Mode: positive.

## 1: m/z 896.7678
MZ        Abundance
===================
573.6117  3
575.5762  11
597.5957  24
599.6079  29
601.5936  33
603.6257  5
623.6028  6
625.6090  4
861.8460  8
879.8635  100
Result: Tentative composition C57H102NO6+. Much of the strong signal is not assigned to this ion. Retention 1624 s.

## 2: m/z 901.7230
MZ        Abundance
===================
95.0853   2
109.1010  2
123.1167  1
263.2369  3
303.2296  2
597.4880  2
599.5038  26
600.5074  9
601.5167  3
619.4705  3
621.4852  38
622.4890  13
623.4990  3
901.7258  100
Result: Tentative composition C57H98NaO6+. Retention 1613 s.
Peaks: 901.7258 C57H98NaO6+ (precursor); 623.4990 C39H68NaO4+; 599.5038 C39H67O4+; 597.4880 C39H65O4+; 303.2296 C18H32NaO2+; 263.2369 C18H31O+; 109.1010 C8H13+; 95.0853 C7H11+

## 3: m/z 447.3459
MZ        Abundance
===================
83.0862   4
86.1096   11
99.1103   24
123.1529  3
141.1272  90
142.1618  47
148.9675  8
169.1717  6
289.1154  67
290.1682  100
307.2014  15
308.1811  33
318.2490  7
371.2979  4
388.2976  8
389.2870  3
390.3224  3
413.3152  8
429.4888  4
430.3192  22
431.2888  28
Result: Tentative composition C28H47O4+. Much of the strong signal is not assigned to this ion. Retention 1553 s.

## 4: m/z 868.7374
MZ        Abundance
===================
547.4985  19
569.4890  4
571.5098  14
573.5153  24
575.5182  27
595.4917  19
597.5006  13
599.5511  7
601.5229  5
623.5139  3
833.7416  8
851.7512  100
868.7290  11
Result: Tentative composition C55H98NO6+. Retention 1596 s.

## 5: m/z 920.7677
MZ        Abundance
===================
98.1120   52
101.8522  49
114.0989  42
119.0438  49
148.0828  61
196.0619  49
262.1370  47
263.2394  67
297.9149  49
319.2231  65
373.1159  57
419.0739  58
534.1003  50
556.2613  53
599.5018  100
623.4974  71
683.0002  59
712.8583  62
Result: Ion C59H102NO6+, likely [M+NH4]+ of C59H98O6; structure open. Retention 1601 s.

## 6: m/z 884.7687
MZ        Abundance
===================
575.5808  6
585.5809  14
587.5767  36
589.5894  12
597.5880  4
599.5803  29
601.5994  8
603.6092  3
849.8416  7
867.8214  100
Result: The ion is C56H102NO6+. Much of the strong signal is not assigned to this ion. Retention 1629 s.

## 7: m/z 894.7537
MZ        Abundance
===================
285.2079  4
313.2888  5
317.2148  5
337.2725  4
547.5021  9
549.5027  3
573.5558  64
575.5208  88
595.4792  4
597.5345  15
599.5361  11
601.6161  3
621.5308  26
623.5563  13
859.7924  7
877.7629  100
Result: Tentative composition C57H100NO6+. Retention 1610 s.

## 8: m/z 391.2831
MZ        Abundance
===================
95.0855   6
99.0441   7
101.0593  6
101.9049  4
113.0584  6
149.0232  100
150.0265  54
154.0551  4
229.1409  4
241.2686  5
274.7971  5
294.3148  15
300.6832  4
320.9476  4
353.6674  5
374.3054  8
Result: Ion C24H39O4+, likely [M+H]+ of C24H38O4; structure open. Likely class: Benzene and substituted derivatives. Retention 1564 s.
Peaks: 149.0232 C8H5O3+; 101.0593 C5H9O2+; 99.0441 C5H7O2+; 95.0855 C7H11+

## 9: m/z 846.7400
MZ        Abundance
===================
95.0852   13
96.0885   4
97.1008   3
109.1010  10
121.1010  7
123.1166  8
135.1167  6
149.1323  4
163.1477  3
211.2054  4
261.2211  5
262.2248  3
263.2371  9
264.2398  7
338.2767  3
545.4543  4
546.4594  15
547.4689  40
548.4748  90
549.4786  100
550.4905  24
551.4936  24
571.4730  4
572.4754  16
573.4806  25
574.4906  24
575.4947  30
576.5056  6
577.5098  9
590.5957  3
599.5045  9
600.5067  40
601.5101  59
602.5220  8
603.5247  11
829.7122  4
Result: Tentative composition C53H98NO6+. What was isolated is the M+2 isotope of that ion. Retention 1610 s.

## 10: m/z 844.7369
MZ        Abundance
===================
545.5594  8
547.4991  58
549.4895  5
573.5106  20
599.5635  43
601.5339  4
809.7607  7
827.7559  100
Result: Tentative composition C53H98NO6+. Retention 1606 s.

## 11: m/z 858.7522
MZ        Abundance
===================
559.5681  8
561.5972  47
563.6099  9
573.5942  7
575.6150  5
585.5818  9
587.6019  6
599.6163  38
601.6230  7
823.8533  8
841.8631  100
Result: Tentative composition C54H100NO6+. This scan alone may not settle the call. Much of the strong signal is not assigned to this ion. Retention 1625 s.

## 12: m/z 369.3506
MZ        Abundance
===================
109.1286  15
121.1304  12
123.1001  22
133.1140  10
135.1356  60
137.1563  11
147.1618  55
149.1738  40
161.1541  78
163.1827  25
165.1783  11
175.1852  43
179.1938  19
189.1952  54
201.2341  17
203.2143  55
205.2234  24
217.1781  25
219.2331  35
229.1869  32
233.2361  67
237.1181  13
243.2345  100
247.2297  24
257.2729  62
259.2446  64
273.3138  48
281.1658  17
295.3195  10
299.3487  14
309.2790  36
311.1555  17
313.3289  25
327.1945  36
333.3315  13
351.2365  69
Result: The ion is C27H45+. This scan alone may not settle the call. Much of the strong signal is not assigned to this ion. Retention 1579 s.

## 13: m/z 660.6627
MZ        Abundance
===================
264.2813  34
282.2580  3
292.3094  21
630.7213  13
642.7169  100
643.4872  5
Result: Tentative composition C44H86NO2+. Much of the strong signal is not assigned to this ion. Retention 1567 s.

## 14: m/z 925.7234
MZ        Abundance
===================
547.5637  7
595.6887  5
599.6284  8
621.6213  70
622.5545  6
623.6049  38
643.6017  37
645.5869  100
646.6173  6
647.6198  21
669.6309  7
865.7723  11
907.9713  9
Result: The ion is C59H98NaO6+. This scan alone may not settle the call. Retention 1608 s.

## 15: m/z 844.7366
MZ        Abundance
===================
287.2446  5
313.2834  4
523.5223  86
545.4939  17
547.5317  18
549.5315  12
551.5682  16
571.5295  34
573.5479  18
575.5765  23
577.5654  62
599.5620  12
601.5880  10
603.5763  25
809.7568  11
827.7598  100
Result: The ion is C53H98NO6+. This scan alone may not settle the call. Retention 1627 s.

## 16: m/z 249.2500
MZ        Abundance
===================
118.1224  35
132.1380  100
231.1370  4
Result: No confident formula. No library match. Retention 1565 s.

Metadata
Species: Homo sapiens
Mass spectrometer: LTQ Velos ETD
This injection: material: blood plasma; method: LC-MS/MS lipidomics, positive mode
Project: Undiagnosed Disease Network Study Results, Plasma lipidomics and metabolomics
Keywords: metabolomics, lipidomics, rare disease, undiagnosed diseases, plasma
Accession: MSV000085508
